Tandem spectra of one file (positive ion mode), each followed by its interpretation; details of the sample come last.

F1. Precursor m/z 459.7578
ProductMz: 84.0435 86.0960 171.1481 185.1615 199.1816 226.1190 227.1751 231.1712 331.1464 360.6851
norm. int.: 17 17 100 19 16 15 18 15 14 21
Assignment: Fragments with one fitting formula: 86.0960 C5H12N+, 84.0435 C4H6NO+. Observed at 177 s.

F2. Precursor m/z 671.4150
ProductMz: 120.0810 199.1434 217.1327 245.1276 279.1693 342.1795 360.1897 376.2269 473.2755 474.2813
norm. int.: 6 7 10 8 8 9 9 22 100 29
ion: [C8H10N+] [C10H19N2O2+] [C13H17N2O+] [C14H17N2O2+] [C15H23N2O3+] - - [C25H30NO2+] [C25H37N4O5+] -
Assignment: Tentatively CC(C)CC(NC(=O)C(Cc1ccccc1)NC(=O)C1CCCN1C(=O)C1CCCN1C(=O)C(NC(=O)C(N)C(C)C)C(C)C)C(=O)O or a related isomer (C35H54N6O7, [M+H]+). Likely class: Polypeptides. Confidence 0.58. Observed at 186 s.
Ranked candidates for C35H54N6O7 [M+H]+: CC(C)CC(NC(=O)C(Cc1ccccc1)NC(=O)C1CCCN1C(=O)C1CCCN1C(=O)C(NC(=O)C(N)C(C)C)C(C)C)C(=O)O, p=0.58 | CCC(C)C(NC(=O)C(Cc1ccccc1)NC(=O)C1CCCN1C(=O)C1CCCN1C(=O)C(NC(=O)C(N)C(C)C)C(C)C)C(=O)O (in silico), p=0.05 | something else, p=0.37

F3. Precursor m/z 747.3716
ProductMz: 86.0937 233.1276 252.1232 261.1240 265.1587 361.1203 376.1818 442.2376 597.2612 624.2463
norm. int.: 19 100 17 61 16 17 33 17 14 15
ion: - [C13H17N2O2+] - [C14H17N2O3+] [C19H21O+] - - [C29H32NO3+] [C35H37N2O7+] [C36H36N2O8+•]
Assignment: Likely formula C39H50N6O9 ([M+H]+, ion C39H51N6O9+). A better scan would help confirm this. Confidence 0.78. Observed at 208 s.

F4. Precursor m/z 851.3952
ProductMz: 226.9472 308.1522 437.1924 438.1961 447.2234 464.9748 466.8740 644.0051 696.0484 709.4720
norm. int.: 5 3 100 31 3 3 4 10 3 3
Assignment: Best ion formula, uncertain: C48H60NaO12+. A better scan would help confirm this. Confidence 0.71. Observed at 329 s.

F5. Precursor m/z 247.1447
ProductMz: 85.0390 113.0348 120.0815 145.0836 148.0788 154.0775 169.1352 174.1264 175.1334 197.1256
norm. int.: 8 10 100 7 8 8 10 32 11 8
ion: [C3H5N2O+] [C4H5N2O2+] [C8H10N+] - - - - - - -
Assignment: Best ion formula, uncertain: C14H19N2O2+. Confidence 0.88. Observed at 181 s.

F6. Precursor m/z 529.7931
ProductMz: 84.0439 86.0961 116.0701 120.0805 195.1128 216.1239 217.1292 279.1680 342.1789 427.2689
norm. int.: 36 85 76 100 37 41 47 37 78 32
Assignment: Fragments with one fitting formula: 120.0805 C8H10N+, 116.0701 C5H10NO2+, 86.0961 C5H12N+, 84.0439 C4H6NO+. Observed at 176 s.

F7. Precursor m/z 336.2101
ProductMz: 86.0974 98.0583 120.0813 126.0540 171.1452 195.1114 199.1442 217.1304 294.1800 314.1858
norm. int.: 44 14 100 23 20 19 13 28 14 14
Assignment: Fragments with one fitting formula: 120.0813 C8H10N+. Observed at 189 s.

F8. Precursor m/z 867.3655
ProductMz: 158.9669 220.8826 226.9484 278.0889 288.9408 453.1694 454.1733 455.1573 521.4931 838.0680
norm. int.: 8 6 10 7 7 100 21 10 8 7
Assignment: Best ion formula, uncertain: C42H52N8NaO11+. Confidence 0.53. Observed at 329 s.

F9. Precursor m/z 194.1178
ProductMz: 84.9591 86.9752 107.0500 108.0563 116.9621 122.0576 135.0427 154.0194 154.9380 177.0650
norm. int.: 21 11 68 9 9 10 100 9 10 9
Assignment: Ion formula C11H16NO2+; adduct and structure open. A better scan would help confirm this. Observed at 213 s.

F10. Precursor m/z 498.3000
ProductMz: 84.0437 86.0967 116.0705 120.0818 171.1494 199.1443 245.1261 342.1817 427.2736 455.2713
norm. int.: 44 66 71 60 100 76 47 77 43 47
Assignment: Fragments with one fitting formula: 116.0705 C5H10NO2+, 86.0967 C5H12N+, 84.0437 C4H6NO+. Observed at 191 s.

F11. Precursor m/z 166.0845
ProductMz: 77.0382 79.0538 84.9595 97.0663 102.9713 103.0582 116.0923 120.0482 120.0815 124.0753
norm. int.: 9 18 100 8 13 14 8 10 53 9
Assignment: Fragments with one fitting formula: 79.0538 C6H7+, 77.0382 C6H5+. Observed at 231 s.

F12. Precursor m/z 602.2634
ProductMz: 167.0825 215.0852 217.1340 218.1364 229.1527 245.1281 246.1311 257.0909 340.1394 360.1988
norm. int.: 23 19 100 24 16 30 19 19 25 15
ion: - - [C13H17N2O+] - - [C14H17N2O2+] [C15H20NS+] - - [C21H30NO2S+]
Assignment: Likely formula C29H39N5O7S ([M+H]+, ion C29H40N5O7S+). A better scan would help confirm this. Confidence 0.91. Observed at 190 s.
Ranked candidates for C29H39N5O7S [M+H]+: CSCCC(NC(=O)C1CCC(=O)N1)C(=O)N1CCCC1C(=O)NC(Cc1ccccc1)C(=O)N1CCCC1C(=O)O (in silico), p=0.20 | something else, p=0.80

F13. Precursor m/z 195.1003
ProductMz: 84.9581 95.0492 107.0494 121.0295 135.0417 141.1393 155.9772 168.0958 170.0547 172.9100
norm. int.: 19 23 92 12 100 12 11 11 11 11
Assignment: Ion formula C11H15O3+; adduct and structure open. A better scan would help confirm this. Some main peaks are unassigned, so the spectrum may be mixed. Observed at 332 s.

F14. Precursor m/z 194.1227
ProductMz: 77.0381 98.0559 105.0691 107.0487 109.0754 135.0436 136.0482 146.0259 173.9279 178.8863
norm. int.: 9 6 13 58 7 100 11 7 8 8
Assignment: Unknown. Observed at 287 s.

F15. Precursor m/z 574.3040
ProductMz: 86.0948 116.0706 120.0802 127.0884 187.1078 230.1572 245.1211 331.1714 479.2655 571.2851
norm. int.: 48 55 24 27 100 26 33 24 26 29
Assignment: Fragments with one fitting formula: 120.0802 C8H10N+, 116.0706 C5H10NO2+. Observed at 179 s.

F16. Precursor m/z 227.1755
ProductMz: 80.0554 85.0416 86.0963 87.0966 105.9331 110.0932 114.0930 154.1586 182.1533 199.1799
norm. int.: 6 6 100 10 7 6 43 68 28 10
ion: - - [C5H12N+] - - - - [C10H20N+] [C11H20NO+] [C11H23N2O+]
Assignment: Ion formula C12H23N2O2+; adduct and structure open. Likely class: Carboxylic acids and derivatives. A better scan would help confirm this. Confidence 0.97. Observed at 191 s.
Ranked candidates: Leucylleucine, CC(C)CC(N)C(=O)NC(CC(C)C)C(=O)O as [M+H-H2O]+, p=0.17 | Cyclo(L-leucyl-leucyl), CC(C)CC1NC(=O)C(CC(C)C)NC1=O as [M+H]+, p=0.09 | Cyclo-(Leu-Ile), CCC(C)C1N=C(O)C(CC(C)C)N=C1O as [M+H]+, p=0.05 | something else, p=0.69

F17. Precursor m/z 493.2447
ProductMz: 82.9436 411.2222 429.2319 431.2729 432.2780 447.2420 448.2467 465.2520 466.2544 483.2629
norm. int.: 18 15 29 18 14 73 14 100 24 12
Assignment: Best ion formula, uncertain: C27H33N4O5+. Observed at 296 s.

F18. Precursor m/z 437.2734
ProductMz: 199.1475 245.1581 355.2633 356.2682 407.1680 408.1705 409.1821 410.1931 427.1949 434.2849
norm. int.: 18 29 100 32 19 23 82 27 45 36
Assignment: Best ion formula, uncertain: C25H41O4S+. A better scan would help confirm this. Some main peaks are unassigned, so the spectrum may be mixed. Observed at 294 s.

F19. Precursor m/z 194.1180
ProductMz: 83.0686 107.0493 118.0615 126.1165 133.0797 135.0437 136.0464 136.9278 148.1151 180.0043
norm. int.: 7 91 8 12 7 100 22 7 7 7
ion: - [C7H7O+] - - - [C8H7O2+] - - - -
Assignment: Ion formula C11H16NO2+; adduct and structure open. A better scan would help confirm this. Confidence 0.98. Observed at 297 s.

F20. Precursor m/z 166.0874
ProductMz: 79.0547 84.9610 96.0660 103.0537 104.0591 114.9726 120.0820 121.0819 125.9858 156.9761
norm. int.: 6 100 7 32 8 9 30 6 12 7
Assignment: Best ion formula, uncertain: C9H12NO2+. A better scan would help confirm this. Some main peaks are unassigned, so the spectrum may be mixed. Observed at 247 s.

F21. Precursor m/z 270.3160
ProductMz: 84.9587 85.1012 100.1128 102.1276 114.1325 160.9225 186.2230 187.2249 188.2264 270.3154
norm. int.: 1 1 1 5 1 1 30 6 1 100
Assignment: Ion formula C18H40N+; adduct and structure open. A better scan would help confirm this. Observed at 324 s.

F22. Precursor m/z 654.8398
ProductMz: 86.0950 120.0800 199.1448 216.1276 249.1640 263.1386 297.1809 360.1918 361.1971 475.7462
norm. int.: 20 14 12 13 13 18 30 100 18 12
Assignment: Fragments with one fitting formula: 120.0800 C8H10N+. Observed at 181 s.

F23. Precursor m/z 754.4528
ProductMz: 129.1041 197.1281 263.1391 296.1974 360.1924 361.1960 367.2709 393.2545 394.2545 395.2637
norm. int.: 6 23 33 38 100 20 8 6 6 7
ion: - [C10H17N2O2+] [C14H19N2O3+] [C15H26N3O3+] - - - [C25H33N2O2+] - -
Assignment: Likely formula C39H59N7O8 ([M+H]+, ion C39H60N7O8+). Likely class: Polypeptides. Confidence 0.88. Observed at 182 s.
Ranked candidates for C39H59N7O8 [M+H]+: CC(C)C(N)C(=O)N1CCCC1C(=O)NC(C(=O)NC(C(=O)N1CCCC1C(=O)N1CCCC1C(=O)NC(Cc1ccccc1)C(=O)O)C(C)C)C(C)C (in silico), p=0.19 | CC(C)C(NC(=O)C1CCCN1)C(=O)NC(C(=O)NC(C(=O)N1CCCC1C(=O)N1CCCC1C(=O)NC(Cc1ccccc1)C(=O)O)C(C)C)C(C)C (in silico), p=0.03 | something else, p=0.78

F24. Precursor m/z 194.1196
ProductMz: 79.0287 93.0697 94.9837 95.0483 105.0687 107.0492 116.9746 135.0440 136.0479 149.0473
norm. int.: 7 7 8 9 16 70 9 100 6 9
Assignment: Fragments with one fitting formula: 107.0492 C7H7O+. Observed at 273 s.

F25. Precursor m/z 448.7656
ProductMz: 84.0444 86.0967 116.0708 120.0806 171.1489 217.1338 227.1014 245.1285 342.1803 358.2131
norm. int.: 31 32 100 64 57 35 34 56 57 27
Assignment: Fragments with one fitting formula: 120.0806 C8H10N+, 116.0708 C5H10NO2+, 86.0967 C5H12N+, 84.0444 C4H6NO+. Observed at 177 s.

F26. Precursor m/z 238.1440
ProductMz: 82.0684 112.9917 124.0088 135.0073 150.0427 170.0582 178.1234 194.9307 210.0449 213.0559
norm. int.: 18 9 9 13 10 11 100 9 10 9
ion: - - - - - - [C11H16NO+] - - -
Assignment: Best ion formula, uncertain: C13H20NO3+. Confidence 0.67. Observed at 269 s.

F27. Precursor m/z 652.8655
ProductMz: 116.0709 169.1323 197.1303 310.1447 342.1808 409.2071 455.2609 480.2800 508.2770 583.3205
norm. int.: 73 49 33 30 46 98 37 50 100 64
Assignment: Fragments with one fitting formula: 116.0709 C5H10NO2+. Observed at 224 s.

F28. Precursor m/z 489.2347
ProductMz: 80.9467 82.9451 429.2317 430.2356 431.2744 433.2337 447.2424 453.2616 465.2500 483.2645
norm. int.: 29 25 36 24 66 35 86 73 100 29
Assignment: Not annotated. Observed at 296 s.

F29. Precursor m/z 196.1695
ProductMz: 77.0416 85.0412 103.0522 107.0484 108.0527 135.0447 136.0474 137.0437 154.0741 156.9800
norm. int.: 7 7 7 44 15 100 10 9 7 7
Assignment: Best ion formula, uncertain: C12H22NO+. Some main peaks are unassigned, so the spectrum may be mixed. Observed at 261 s.

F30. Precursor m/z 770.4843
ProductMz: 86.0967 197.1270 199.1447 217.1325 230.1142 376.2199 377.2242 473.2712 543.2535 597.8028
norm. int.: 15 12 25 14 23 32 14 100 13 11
ion: [C5H12N+] [C8H15N5O+•] [C10H19N2O2+] [C13H17N2O+] - [C15H30N5O6+] - - [C26H35N6O7+] -
Assignment: Likely formula C40H63N7O8 ([M+H]+, ion C40H64N7O8+). A better scan would help confirm this. Confidence 0.79. Observed at 200 s.
Ranked candidates for C40H63N7O8 [M+H]+: CC(C)CC(NC(=O)C(Cc1ccccc1)NC(=O)C1CCCN1C(=O)C1CCCN1C(=O)C(NC(=O)C(NC(=O)C(N)C(C)C)C(C)C)C(C)C)C(=O)O (in silico), p=0.11 | something else, p=0.89

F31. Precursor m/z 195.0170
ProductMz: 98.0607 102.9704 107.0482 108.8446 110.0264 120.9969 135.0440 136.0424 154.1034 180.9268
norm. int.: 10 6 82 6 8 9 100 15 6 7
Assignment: No confident match or formula. Observed at 285 s.

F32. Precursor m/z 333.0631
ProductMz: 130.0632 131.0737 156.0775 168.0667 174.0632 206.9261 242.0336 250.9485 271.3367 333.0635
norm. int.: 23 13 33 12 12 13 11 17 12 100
ion: [C7H9NNa+] [C9H9N+•] - - [C7H9N3NaO+] - - - - [C12H14N4NaO4S+ precursor]
Assignment: Tentatively Sulfadimethoxine, COc1cc(NS(=O)(=O)c2ccc(N)cc2)nc(OC)n1 (C12H14N4O4S, [M+Na]+). Likely class: Benzene and substituted derivatives. This ion alone may not settle the call. Confidence 0.52. Observed at 203 s.

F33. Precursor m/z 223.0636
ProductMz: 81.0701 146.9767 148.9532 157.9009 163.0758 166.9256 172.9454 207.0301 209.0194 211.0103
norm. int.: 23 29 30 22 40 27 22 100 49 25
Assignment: Best ion formula, uncertain: C9H19S3+. A better scan would help confirm this. Some main peaks are unassigned, so the spectrum may be mixed. Observed at 271 s.

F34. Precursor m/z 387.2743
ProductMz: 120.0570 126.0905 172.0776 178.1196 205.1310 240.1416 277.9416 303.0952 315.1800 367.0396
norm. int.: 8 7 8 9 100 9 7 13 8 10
ion: - [C7H12NO+] - [C9H17NNaO+] [C10H18N2NaO+] - - - [C15H24N4NaO2+] -
Assignment: Best ion formula, uncertain: C20H36N4NaO2+. A better scan would help confirm this. Confidence 0.74. Observed at 205 s.

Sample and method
Species: Prevotella disiens
MS platform: maXis
Sample metadata: method: polar C18 reverse phase, positive ESI, maXis Q-ToF; time: 72 h anaerobic incubation; medium: reinforced clostridial medium with bile salts; strain: Prevotella disiens DNF00882; material: bacterial culture; extract: methanol
Study: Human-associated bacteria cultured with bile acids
